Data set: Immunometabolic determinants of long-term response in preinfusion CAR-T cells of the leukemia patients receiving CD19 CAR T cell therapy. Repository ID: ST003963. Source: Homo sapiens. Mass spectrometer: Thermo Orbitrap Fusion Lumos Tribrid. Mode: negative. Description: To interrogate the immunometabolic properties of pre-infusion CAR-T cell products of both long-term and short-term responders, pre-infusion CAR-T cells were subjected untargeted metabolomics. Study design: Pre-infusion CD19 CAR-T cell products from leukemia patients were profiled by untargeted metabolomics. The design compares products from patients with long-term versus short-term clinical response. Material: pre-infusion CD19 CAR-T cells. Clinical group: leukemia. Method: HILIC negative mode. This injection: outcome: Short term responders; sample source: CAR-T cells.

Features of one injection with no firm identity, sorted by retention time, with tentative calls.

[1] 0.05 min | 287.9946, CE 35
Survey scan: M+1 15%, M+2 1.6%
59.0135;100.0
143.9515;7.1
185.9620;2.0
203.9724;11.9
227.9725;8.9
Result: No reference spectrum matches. Formula candidates: C8H8N3O5P2-, score 0.62. The first would be C8H9N3O5P2 as [M-H]-. If C8H8N3O5P2-: main product ions: 227.9725 C6H4N3O3P2-, 203.9724 C4H4N3O3P2-, 59.0135 C2H3O2-.

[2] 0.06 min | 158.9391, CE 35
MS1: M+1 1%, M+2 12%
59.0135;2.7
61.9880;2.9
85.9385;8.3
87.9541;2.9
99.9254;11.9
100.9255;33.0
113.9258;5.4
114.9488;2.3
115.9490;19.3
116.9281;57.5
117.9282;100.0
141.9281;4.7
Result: Reads as inorganic or metal-containing ion. Confidence 0.80.

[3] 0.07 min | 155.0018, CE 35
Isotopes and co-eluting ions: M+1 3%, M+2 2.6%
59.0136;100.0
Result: Tentative composition C3H7O5S-. This spectrum alone may not be enough to confirm it. Confidence 0.84.
Ranked candidates for C3H8O5S [M-H]-: 0.45 LLQ, O=S(=O)(O)CC(O)CO | 0.03 2,2-dihydroxypropane-1-sulfonic acid, CC(O)(O)CS(=O)(=O)O | 0.52 something else
Peak formulas, by exact mass: 59.0136: C2H3O2- (loss of CH4O3S)

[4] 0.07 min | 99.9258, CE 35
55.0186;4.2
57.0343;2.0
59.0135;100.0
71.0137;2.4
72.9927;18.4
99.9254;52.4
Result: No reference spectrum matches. No formula scored well.

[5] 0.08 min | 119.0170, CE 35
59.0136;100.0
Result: C4H7O2S-; most likely C4H8O2S as [M-H]-. No structure assigned. Confidence 0.87. The spectrum may be mixed.
Ranked candidates for C4H8O2S [M-H]-: 0.27 3-(Methylthio)propionic acid, CSCCC(=O)O | 0.73 something else
Peak formulas, by exact mass: 59.0136: C2H3O2- (loss of C2H4S)

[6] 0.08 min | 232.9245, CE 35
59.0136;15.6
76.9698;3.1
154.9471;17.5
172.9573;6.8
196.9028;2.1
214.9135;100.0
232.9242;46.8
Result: Reads as inorganic or metal-containing ion. Confidence 0.80.

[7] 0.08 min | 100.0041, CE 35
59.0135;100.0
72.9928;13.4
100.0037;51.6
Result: C3H2NO3-; most likely C3H3NO3 as [M-H]-. No structure assigned. The spectrum may be mixed.

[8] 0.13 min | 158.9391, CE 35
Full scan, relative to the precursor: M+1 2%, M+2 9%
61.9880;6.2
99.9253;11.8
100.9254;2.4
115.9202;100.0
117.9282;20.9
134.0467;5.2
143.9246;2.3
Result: Reads as inorganic or metal-containing ion. Confidence 0.80.
